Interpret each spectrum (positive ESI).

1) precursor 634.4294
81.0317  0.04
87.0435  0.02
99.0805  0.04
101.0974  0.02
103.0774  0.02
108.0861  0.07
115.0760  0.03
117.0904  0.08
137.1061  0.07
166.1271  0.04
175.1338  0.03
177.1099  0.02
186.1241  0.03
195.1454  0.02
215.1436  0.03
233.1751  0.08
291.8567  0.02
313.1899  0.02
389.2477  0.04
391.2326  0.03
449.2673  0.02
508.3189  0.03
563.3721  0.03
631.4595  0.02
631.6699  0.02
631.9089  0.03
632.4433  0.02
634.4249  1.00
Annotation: Small ions: 99.0805 C6H11O+, 87.0435 C4H7O2+. No confident formula. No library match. tR 8.6 min.

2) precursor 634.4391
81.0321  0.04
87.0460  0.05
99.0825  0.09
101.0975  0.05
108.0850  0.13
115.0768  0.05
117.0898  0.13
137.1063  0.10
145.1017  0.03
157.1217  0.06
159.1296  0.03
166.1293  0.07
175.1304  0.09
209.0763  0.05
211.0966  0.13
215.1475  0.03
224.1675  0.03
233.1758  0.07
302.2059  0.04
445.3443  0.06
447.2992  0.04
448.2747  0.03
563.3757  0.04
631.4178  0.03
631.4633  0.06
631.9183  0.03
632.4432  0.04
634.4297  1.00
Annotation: Small ions: 145.1017 C11H13+, 137.1063 C8H13N2+. No confident formula. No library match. tR 8.6 min.

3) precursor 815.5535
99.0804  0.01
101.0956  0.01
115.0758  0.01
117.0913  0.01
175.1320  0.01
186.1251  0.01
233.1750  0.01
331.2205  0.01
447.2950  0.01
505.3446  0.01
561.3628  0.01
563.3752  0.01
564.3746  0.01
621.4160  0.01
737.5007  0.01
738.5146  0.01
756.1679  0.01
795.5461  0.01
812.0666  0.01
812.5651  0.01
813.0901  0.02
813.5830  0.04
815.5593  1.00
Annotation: Mass differences fit HF to 795.5461. Small ions: 117.0913 C6H13O2+, 115.0758 C6H11O2+, 99.0804 C6H11O+. No confident formula. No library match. tR 8.5 min.

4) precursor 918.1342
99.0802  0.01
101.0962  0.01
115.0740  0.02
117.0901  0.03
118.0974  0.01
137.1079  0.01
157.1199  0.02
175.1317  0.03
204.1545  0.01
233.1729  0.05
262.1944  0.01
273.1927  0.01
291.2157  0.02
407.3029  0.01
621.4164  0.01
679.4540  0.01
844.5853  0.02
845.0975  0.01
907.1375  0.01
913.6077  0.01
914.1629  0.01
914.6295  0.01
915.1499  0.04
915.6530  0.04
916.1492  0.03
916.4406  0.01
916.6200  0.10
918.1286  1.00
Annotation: Small ions: 118.0974 C4H12N3O+, 101.0962 C6H13O+, 99.0802 C6H11O+. No confident formula. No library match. tR 8.6 min.

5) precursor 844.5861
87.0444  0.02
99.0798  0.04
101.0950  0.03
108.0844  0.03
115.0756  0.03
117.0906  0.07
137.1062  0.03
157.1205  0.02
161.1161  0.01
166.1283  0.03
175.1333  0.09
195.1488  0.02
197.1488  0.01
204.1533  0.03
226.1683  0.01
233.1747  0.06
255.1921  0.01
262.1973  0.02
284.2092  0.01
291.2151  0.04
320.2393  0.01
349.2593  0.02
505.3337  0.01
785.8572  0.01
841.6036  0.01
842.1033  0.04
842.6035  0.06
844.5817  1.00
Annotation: Best ion formula, uncertain: C47H84NNaO8P+. This ion alone may not settle the call. tR 8.6 min.

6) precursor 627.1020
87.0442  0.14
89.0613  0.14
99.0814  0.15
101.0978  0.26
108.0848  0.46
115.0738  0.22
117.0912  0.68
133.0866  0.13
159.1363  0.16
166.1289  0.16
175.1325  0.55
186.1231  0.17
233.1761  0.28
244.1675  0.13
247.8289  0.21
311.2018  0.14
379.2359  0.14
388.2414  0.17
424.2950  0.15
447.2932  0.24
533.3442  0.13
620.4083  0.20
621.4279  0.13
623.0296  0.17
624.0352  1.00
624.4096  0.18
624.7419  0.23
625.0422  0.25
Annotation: Small ions: 117.0912 C6H13O2+, 87.0442 C4H7O2+. No confident formula. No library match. tR 8.6 min.

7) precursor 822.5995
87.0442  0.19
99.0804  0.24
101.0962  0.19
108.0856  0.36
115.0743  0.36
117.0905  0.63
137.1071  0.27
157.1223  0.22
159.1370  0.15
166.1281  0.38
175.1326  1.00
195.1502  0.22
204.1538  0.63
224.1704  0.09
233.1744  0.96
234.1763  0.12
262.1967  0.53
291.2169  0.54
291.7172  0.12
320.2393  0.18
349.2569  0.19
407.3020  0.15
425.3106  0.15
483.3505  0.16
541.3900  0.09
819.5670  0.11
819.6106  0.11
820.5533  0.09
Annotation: Best ion formula, uncertain: C47H85NO8P+. tR 8.6 min.
Peaks:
m/z 87.0442 C4H7O2+
m/z 99.0804 C6H11O+
m/z 101.0962 C6H13O+
m/z 115.0743 C6H11O2+
m/z 117.0905 C6H13O2+
m/z 157.1223 C9H17O2+
m/z 159.1370 C9H19O2+
m/z 175.1326 C9H19O3+
m/z 233.1744 C12H25O4+
m/z 291.2169 C15H31O5+
m/z 407.3020 C24H41NO4+•
m/z 541.3900 C34H53O5+

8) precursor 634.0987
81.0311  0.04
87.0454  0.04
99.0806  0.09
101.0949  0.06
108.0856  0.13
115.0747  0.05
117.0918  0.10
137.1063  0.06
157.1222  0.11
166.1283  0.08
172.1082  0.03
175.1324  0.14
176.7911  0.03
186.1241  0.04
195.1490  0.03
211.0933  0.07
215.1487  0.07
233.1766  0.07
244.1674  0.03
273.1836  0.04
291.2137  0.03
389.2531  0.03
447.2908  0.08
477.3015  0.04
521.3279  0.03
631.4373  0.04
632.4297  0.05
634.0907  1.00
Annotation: Small ions: 157.1222 C9H17O2+, 99.0806 C6H11O+. No confident formula. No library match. tR 8.6 min.

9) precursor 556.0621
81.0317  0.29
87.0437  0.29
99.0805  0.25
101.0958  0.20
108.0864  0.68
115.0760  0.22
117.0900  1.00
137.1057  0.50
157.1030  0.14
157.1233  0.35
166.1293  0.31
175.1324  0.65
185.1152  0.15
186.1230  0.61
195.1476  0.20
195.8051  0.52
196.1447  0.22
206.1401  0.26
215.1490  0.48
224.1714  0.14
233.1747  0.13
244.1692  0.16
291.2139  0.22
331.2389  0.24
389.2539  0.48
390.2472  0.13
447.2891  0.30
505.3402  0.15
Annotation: Small ions: 101.0958 C6H13O+, 99.0805 C6H11O+, 87.0437 C4H7O2+. No confident formula. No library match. tR 8.6 min.

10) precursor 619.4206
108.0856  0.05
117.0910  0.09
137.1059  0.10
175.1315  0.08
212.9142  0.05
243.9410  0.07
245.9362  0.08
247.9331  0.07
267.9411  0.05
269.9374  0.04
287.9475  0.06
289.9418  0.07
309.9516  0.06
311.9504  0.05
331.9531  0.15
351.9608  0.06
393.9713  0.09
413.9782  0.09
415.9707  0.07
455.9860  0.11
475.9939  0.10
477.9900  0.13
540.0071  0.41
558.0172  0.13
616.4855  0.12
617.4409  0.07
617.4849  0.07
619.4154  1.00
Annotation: Small ions: 117.0910 C6H13O2+. No confident formula. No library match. tR 8.6 min.

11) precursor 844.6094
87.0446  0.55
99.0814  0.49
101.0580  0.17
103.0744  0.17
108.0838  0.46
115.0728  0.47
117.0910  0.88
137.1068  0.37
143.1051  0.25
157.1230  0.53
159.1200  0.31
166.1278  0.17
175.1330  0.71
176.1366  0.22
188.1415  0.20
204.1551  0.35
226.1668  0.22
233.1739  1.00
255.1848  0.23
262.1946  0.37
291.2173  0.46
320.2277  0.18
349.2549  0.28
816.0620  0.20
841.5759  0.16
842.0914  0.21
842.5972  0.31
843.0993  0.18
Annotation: Small ions: 137.1068 C8H13N2+, 117.0910 C6H13O2+, 87.0446 C4H7O2+. No confident formula. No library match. tR 8.5 min.

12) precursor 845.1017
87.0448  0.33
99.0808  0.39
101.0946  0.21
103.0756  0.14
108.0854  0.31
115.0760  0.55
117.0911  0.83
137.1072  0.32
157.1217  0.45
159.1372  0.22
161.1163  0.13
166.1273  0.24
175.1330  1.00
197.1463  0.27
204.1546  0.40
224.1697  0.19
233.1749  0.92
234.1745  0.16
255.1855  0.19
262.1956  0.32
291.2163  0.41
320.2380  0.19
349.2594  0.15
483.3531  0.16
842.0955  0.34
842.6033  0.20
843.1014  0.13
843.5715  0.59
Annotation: Small ions: 137.1072 C8H13N2+, 117.0911 C6H13O2+, 103.0756 C5H11O2+, 99.0808 C6H11O+. No confident formula. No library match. tR 8.5 min.

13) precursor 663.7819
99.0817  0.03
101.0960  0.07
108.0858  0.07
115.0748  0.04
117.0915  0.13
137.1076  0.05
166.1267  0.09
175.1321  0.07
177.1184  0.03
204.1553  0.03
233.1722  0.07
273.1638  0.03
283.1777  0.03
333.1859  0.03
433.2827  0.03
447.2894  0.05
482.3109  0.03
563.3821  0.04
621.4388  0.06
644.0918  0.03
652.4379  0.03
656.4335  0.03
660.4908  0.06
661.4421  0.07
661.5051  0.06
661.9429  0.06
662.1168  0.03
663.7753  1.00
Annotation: Small ions: 137.1076 C8H13N2+, 117.0915 C6H13O2+, 101.0960 C6H13O+. No confident formula. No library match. tR 8.5 min.

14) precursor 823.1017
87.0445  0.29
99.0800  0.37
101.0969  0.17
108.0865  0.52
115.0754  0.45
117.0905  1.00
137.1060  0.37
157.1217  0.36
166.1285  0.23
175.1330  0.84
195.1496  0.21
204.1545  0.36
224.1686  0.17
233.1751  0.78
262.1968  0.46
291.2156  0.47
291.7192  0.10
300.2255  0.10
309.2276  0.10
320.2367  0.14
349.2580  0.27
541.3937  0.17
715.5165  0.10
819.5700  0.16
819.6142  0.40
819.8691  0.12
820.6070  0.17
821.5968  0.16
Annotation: Small ions: 115.0754 C6H11O2+, 87.0445 C4H7O2+. No confident formula. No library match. tR 8.6 min.

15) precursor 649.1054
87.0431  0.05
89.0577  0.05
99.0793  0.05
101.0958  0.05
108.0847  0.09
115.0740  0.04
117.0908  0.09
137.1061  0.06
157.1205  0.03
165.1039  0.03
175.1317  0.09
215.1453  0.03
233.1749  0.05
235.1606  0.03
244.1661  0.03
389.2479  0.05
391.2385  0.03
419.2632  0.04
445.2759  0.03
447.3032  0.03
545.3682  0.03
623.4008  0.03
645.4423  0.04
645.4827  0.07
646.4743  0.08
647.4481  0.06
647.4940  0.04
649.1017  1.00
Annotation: Small ions: 117.0908 C6H13O2+, 101.0958 C6H13O+. No confident formula. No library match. tR 8.6 min.

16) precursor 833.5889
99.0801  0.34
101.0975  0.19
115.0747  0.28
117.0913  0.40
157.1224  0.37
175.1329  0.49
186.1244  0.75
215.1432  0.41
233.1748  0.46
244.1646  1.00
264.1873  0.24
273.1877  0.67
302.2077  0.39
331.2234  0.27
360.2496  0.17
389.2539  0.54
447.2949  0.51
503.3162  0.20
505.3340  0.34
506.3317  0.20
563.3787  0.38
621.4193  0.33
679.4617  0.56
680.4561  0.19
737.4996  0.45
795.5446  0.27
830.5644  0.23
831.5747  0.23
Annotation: Small ions: 157.1224 C9H17O2+, 117.0913 C6H13O2+, 99.0801 C6H11O+. No confident formula. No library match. tR 8.6 min.

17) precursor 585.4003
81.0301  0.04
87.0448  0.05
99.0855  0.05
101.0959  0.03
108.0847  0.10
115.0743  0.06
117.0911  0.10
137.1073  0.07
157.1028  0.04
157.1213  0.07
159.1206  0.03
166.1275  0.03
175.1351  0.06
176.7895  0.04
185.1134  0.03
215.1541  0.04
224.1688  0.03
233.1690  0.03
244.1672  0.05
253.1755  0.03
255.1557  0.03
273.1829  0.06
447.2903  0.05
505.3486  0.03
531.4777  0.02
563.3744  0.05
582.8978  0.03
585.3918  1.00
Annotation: Small ions: 137.1073 C8H13N2+, 117.0911 C6H13O2+, 101.0959 C6H13O+. No confident formula. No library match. tR 8.5 min.

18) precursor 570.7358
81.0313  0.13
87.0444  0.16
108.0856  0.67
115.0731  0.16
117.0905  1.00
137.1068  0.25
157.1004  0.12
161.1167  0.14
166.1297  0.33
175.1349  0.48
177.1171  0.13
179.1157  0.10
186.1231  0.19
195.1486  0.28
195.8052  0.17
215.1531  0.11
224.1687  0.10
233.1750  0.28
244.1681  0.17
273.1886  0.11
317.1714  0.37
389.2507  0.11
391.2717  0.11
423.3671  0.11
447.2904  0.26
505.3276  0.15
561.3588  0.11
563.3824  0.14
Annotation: Small ions: 157.1004 C12H13+, 137.1068 C8H13N2+, 87.0444 C4H7O2+. No confident formula. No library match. tR 8.6 min.

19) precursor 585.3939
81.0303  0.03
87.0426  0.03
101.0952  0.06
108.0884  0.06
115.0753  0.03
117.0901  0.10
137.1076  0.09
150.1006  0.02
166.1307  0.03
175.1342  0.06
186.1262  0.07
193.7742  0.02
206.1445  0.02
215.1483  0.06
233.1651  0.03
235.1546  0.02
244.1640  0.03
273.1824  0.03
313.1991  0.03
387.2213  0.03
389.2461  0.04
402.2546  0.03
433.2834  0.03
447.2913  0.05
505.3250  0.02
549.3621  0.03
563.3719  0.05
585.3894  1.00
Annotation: Small ions: 137.1076 C8H13N2+, 115.0753 C6H11O2+. No confident formula. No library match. tR 8.6 min.
